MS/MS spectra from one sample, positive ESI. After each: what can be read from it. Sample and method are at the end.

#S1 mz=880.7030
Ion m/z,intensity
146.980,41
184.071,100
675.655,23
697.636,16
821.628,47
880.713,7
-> Tentative composition C50H100NNaO7P+. Class: Glycerophospholipids. Estimated probability 0.75. RT 87.7 min.
Annotated peaks: 146.980 C2H5NaO4P+ | 675.655 C43H88NaO3+ | 880.713 precursor

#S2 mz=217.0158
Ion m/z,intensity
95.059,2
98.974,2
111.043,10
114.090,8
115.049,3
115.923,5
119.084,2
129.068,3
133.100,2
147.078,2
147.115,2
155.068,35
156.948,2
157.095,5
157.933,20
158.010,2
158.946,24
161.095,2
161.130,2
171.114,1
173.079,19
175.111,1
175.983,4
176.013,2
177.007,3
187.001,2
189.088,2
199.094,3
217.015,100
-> Small ions: 111.043 C6H7O2+. No confident formula. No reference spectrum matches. RT 90.1 min.

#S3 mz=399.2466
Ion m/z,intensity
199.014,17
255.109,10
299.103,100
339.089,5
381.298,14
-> Ion formula C18H40O7P+; adduct and structure open. This scan alone may not settle the call. Much of the strong signal is not assigned to this ion. RT 87.4 min.

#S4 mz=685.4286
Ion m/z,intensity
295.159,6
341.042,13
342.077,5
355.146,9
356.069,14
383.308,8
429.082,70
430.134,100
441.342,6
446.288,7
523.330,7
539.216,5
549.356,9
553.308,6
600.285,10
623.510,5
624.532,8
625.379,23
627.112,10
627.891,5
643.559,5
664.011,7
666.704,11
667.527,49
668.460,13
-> Ion formula C42H63NaO4P+; adduct and structure open. This ion alone may not settle the call. RT 89.4 min.

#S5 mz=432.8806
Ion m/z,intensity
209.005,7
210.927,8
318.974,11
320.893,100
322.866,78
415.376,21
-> Reads as inorganic or metal-containing ion. This scan alone may not settle the call. Estimated probability 0.78. RT 90.0 min.

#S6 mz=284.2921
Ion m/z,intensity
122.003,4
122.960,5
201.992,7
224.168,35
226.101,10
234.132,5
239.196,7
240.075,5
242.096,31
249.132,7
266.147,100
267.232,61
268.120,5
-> Tentative composition C18H38NO+. Much of the strong signal is not assigned to this ion. RT 88.8 min.

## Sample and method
Source: Homo sapiens
Mass spectrometer: LTQ Orbitrap Velos
Extract: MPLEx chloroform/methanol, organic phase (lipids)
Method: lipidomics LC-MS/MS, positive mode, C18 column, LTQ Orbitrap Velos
Material: cultured lung cells, lipid extract
Treatment: pandemic H1N1 influenza virus (Cal04)
Strain: Calu-3
Time: 12 h
Study: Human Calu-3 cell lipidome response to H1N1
Tags: omics, lipidomics, H7N9
Repository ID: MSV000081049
